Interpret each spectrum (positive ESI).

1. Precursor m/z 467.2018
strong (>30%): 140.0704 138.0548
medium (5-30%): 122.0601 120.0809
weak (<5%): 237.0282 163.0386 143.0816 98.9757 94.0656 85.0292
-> Fragments with one fitting formula: 140.0704 C7H10NO2+, 138.0548 C7H8NO2+, 122.0601 C7H8NO+, 120.0809 C8H10N+. Formula: undetermined. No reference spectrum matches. Energy setting: 27.5.

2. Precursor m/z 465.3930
strong (>30%): 465.3942 [C29H53O4+ (precursor)] 165.0910 [C10H13O2+]
medium (5-30%): 447.3825 [C29H51O3+ loss of H2O] 303.0493 257.0804 197.0452 179.0339 151.1120 [C10H15O+] 139.0752 [C8H11O2+] 137.0957 [C9H13O+] 123.1169 [C9H15+] 121.1016 [C9H13+] 119.0856 [C9H11+] 111.0805 [C7H11O+] 109.1013 [C8H13+] 107.0858 [C8H11+] 105.0703 [C8H9+] 105.0335 [C7H5O+] 97.1016 [C7H13+] 95.0859 [C7H11+] 93.0702 [C7H9+] 89.0602 83.0860 [C6H11+] 81.0704 [C6H9+] 69.0706 [C5H9+] 67.0549 [C5H7+] 57.0707 [C4H9+] 55.0550 [C4H7+]
-> Ion C29H53O4+, likely [M+H]+ of C29H52O4; structure open. Energy setting: 27.5.
Candidates for C29H52O4 [M+H]+, with the chance of each: CC1=C(C)C(O)(C(C)O)C2(CCC(C)(CCCC(C)CCCC(C)CCCC(C)C)O2)C1=O (in silico), p=0.11; something else, p=0.89

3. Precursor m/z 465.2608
strong (>30%): 311.2575 [C19H35O3+] 155.0102 [C3H8O5P+] 98.9845 [H4O4P+]
medium (5-30%): 447.2498 [C22H40O7P+ loss of H2O] 237.2211 [C16H29O+] 121.1012 [C9H13+] 97.1015 [C7H13+] 95.0859 [C7H11+] 93.0702 [C7H9+] 83.0861 [C6H11+] 81.0704 [C6H9+] 79.0548 [C6H7+] 71.0862 [C5H11+] 69.0706 [C5H9+] 67.0549 [C5H7+] 57.0706 [C4H9+] 57.0343 [C3H5O+] 55.0550 [C4H7+] 55.0187 [C3H3O+]
weak (<5%): 303.0487 229.0476 135.1167 129.0546 111.1169 109.1014 [C8H13+] 107.0857 [C8H11+] 97.0651 73.0290 [C3H5O2+]
-> Probably LPG 16:1, C22H43O9P, as [M+H-H2O]+. Energy setting: 27.5.

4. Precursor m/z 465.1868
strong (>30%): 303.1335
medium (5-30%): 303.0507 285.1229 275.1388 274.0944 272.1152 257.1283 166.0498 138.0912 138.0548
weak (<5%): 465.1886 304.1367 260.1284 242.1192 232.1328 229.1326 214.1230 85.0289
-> Ranked ion formulas (unconfirmed): C22H29N2O9+ 0.50. The first would be C22H28N2O9 as [M+H]+. Assuming C22H29N2O9+: fragments: 303.1335 C16H19N2O4+, 303.0507 C15H11O7+, 285.1229 C16H17N2O3+, 275.1388 C15H19N2O3+, 257.1283 C15H17N2O2+, 166.0498 C8H8NO3+, 138.0912 C8H12NO+, 138.0548 C7H8NO2+. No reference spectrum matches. Energy setting: 27.5.

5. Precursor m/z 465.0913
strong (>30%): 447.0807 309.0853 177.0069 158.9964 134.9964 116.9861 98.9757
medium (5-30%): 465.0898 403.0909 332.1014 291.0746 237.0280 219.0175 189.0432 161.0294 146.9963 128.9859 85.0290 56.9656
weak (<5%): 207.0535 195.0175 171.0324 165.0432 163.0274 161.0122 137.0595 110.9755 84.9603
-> Mass differences fit H2O to 447.0807. Fragments with one fitting formula: 85.0290 C4H5O2+. Formula: undetermined. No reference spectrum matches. Energy setting: 27.5.

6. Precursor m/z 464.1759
strong (>30%): 181.0857 [C10H13O3+]
medium (5-30%): 148.0517
weak (<5%): 303.0494 182.0889 137.0596 114.0915
-> Ion formula probably C19H30NO12+. Energy setting: 27.5.

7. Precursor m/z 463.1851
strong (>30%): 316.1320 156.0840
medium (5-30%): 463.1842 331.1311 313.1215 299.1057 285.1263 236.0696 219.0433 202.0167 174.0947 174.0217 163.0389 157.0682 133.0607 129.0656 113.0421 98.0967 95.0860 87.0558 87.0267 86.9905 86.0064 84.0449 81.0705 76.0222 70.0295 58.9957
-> Fragments with one fitting formula: 129.0656 C5H9N2O2+, 98.0967 C6H12N+, 95.0860 C7H11+, 87.0558 C3H7N2O+, 84.0449 C4H6NO+, 81.0705 C6H9+. Ranked ion formulas (unconfirmed): C18H31N4O8S+ 0.37. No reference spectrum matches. Energy setting: 27.5.

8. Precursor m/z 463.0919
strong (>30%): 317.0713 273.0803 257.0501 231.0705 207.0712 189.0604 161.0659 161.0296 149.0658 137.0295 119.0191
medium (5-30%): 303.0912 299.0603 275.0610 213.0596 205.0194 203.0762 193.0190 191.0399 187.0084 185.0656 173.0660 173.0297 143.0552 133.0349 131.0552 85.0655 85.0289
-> Fragments with one fitting formula: 85.0289 C4H5O2+. Formula: undetermined. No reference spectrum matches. Energy setting: 27.5.

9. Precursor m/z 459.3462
strong (>30%): 459.3398 441.3352 395.3306 [C28H43O+ loss of CH2O2 + H2O] 191.1791 [C14H23+] 147.1166 [C11H15+] 133.1011 [C10H13+] 121.1012 [C9H13+] 119.0856 [C9H11+] 109.1014 [C8H13+] 107.0858 [C8H11+] 105.0702 [C8H9+] 95.0859 [C7H11+]
medium (5-30%): 423.3234 405.3137 217.1586 [C15H21O+] 205.1583 [C14H21O+] 187.1479 [C14H19+] 173.1322 [C13H17+] 163.1478 [C12H19+] 161.1324 [C12H17+] 159.1168 [C12H15+] 145.1011 [C11H13+] 135.1166 [C10H15+] 131.0857 [C10H11+] 93.0703 [C7H9+] 91.0546 [C7H7+] 81.0704 [C6H9+] 67.0549 [C5H7+]
-> Ion C29H47O4+, likely [M+H]+ of C29H46O4; structure open. Likely class: Prenol lipids. Energy setting: 27.5.

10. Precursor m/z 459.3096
strong (>30%): 395.2948 [C27H39O2+ loss of CH2O2 + H2O] 385.2370 [C24H33O4+ loss of C4H10O] 367.2262 261.1847 [C17H25O2+] 215.1791 [C16H23+] 119.0856 [C9H11+] 109.1014 [C8H13+] 107.0858 [C8H11+] 105.0701 [C8H9+] 95.0859 [C7H11+] 93.0703 [C7H9+] 81.0704 [C6H9+] 79.0548 [C6H7+] 67.0549 [C5H7+]
medium (5-30%): 429.2992 [C27H41O4+ loss of CH2O] 383.2939 [C26H39O2+ loss of C2H4O3] 273.1822 227.1791 [C17H23+] 173.1324 [C13H17+] 145.1010 [C11H13+] 133.1009 [C10H13+] 131.0854 [C10H11+] 125.0959 [C8H13O+] 121.1012 [C9H13+] 91.0546 [C7H7+] 83.0861 [C6H11+] 81.0341 [C5H5O+] 55.0550 [C4H7+]
-> Ion formula probably C28H43O5+. Energy setting: 27.5.

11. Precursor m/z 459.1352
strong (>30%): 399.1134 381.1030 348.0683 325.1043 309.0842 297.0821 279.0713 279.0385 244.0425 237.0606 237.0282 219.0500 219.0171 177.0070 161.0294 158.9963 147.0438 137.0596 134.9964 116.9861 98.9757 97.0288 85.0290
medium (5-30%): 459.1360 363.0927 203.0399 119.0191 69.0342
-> Fragments with one fitting formula: 97.0288 C5H5O2+, 85.0290 C4H5O2+. Formula: undetermined. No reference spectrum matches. Energy setting: 27.5.

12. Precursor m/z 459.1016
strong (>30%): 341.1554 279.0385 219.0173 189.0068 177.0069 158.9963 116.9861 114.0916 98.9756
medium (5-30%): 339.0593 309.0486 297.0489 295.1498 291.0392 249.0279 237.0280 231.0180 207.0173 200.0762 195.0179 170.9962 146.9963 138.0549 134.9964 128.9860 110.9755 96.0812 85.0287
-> Mass differences fit C6H10O5 to 297.0489, C6H12O6 to 279.0385, C12H20O10 to 134.9964. Fragments with one fitting formula: 138.0549 C7H8NO2+, 114.0916 C6H12NO+, 96.0812 C6H10N+, 85.0287 C4H5O2+. Formula: undetermined. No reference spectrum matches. Energy setting: 27.5.

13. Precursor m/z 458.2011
strong (>30%): 166.0861 [C9H12NO2+] 120.0809 [C8H10N+]
medium (5-30%): 140.0704 [C7H10NO2+] 114.0915 [C6H12NO+] 103.0545 [C8H7+]
weak (<5%): 458.1972 [C21H32NO10+ (precursor)] 149.0595 131.0491 85.0289 70.0657
-> Ion formula probably C21H32NO10+. Likely class: Carboxylic acids and derivatives. Energy setting: 27.5.

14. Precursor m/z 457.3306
strong (>30%): 439.3172 411.3247 393.3143 201.1634 [C15H21+] 187.1479 [C14H19+] 175.1479 [C13H19+] 145.1011 [C11H13+] 121.1013 [C9H13+] 119.0856 [C9H11+] 107.0857 [C8H11+] 105.0702 [C8H9+] 95.0860 [C7H11+] 93.0703 [C7H9+] 81.0704 [C6H9+]
medium (5-30%): 421.3083 397.3097 [C27H41O2+ loss of C2H4O2] 219.1741 [C15H23O+] 177.1636 [C13H21+] 173.1323 [C13H17+] 159.1167 [C12H15+] 149.1325 [C11H17+] 149.0959 [C10H13O+] 147.1166 [C11H15+] 137.1323 [C10H17+] 135.1166 [C10H15+] 133.1011 [C10H13+] 131.0856 [C10H11+] 109.1014 [C8H13+]
-> Composition C29H45O4+; not identified further. Energy setting: 27.5.
Candidates for C29H44O4 [M+H]+, with the chance of each: 30-Norhederagenin, C=C1CCC2(C(=O)O)CCC3(C)C(=CCC4C5(C)CCC(O)C(C)(CO)C5CCC43C)C2C1, p=0.13; CC1=C2C3=CCC4C5(C)CC(O)C(O)C(C)C5CCC4(C)C3(C)CCC2(C(=O)O)CCC1C, p=0.05; something else, p=0.82

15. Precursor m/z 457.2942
strong (>30%): 411.2883 393.2777 173.1324 [C13H17+] 121.1013 [C9H13+] 119.0855 [C9H11+] 107.0857 [C8H11+] 105.0702 [C8H9+] 95.0859 [C7H11+]
medium (5-30%): 365.2836 [C26H37O+ loss of C2H4O4] 347.2732 [C26H35+] 273.1848 [C18H25O2+] 227.1791 [C17H23+] 199.1478 [C15H19+] 187.1483 [C14H19+] 175.1477 [C13H19+] 171.1167 [C13H15+] 161.1324 [C12H17+] 159.1167 [C12H15+] 157.1012 [C12H13+] 147.1167 [C11H15+] 145.1011 [C11H13+] 135.1168 [C10H15+] 133.1011 [C10H13+] 131.0854 [C10H11+] 109.1014 [C8H13+] 93.0703 [C7H9+] 91.0547 [C7H7+] 81.0705 [C6H9+]
-> Composition C28H41O5+; not identified further. Energy setting: 27.5.

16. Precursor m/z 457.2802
strong (>30%): 86.0969 [C5H12N+]
medium (5-30%): 457.2815 [C25H37N4O4+ (precursor)] 344.1964 [C19H26N3O3+] 316.2014 [C18H26N3O2+] 203.1178 [C12H15N2O+] 134.0599 [C8H8NO+] 70.0658 [C4H8N+]
weak (<5%): 345.1992 186.0912 [C12H12NO+] 174.0909 [C11H12NO+] 135.0679 124.0395 71.0736 55.0550
-> Ion formula probably C25H37N4O4+. Energy setting: 27.5.

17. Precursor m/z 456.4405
strong (>30%): 456.4406 [C28H58NO3+ (precursor)] 283.2628 [C18H35O2+] 200.2007 [C12H26NO+]
medium (5-30%): 102.0916 88.0761 71.0862 [C5H11+] 70.0658 57.0707 [C4H9+]
weak (<5%): 284.2663 218.2112 [C12H28NO2+] 109.1014 97.1017 95.0859 [C7H11+] 87.0446 85.1017 [C6H13+] 83.0862 [C6H11+] 81.0704 [C6H9+] 73.0288 69.0706 [C5H9+] 67.0550 [C5H7+] 58.0659 55.0551
-> Ion formula probably C28H58NO3+. Energy setting: 27.5.

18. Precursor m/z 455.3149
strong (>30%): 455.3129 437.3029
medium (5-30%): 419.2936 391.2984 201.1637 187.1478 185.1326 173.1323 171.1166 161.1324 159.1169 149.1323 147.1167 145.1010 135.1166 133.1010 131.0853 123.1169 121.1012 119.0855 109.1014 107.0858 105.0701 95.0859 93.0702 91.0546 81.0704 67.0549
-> Fragments with one fitting formula: 173.1323 C13H17+, 171.1166 C13H15+, 161.1324 C12H17+, 159.1169 C12H15+, 149.1323 C11H17+, 147.1167 C11H15+, 145.1010 C11H13+, 135.1166 C10H15+, 133.1010 C10H13+, 131.0853 C10H11+, 123.1169 C9H15+, 121.1012 C9H13+, 119.0855 C9H11+, 109.1014 C8H13+, 107.0858 C8H11+, 105.0701 C8H9+, 95.0859 C7H11+, 93.0702 C7H9+, 91.0546 C7H7+, 81.0704 C6H9+. Formula: undetermined. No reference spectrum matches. Energy setting: 27.5.

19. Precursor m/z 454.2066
strong (>30%): 454.2067 [C22H32NO9+ (precursor)] 177.0545 [C10H9O3+] 145.0283 [C9H5O2+] 116.1071 [C6H14NO+]
medium (5-30%): 163.0388 [C9H7O3+] 149.0595 [C9H9O2+] 130.0863 [C6H12NO2+] 117.0336 [C8H5O+] 98.0968 [C6H12N+] 96.0812 [C6H10N+] 70.0659 [C4H8N+]
weak (<5%): 321.0959 135.0440 89.0391 85.0290 81.0341 [C5H5O+] 69.0342
-> Ion formula probably C22H32NO9+. Energy setting: 27.5.

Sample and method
Study organism: Ziziphus jujuba
Mass spectrometer: Q Exactive
Data set: Reference metabolome of Ziziphus jujuba, several tissues, redundant spectra removed
